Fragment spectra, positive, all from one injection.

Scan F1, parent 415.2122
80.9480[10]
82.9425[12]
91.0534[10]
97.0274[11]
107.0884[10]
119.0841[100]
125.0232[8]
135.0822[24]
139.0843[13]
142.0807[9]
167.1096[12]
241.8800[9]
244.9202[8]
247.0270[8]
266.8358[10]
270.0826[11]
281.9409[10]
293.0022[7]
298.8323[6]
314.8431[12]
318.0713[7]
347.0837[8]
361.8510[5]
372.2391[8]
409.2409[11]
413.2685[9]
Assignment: The ion is C24H31O6+. This scan alone may not settle the call. Much of the strong signal is not assigned to this ion. Retention time: 333 s.

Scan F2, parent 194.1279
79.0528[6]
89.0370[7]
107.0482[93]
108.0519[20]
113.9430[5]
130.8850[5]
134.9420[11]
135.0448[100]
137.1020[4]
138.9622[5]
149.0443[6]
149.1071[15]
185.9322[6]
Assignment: Best ion formula, uncertain: C10H16N3O+. This spectrum alone may not be enough to confirm it. Much of the strong signal is not assigned to this ion. Retention time: 352 s.

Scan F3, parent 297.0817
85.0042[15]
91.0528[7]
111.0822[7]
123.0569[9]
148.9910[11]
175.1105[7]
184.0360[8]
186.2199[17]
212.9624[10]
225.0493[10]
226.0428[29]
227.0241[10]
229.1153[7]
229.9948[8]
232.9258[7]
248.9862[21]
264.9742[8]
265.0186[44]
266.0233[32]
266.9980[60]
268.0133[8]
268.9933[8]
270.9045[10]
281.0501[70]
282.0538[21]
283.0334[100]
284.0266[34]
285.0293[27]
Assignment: Reads as siloxane background ion. This scan alone may not settle the call. Retention time: 358 s.

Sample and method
Acquired on: maXis
Method: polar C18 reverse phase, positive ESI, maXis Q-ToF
Run type: blank
Title: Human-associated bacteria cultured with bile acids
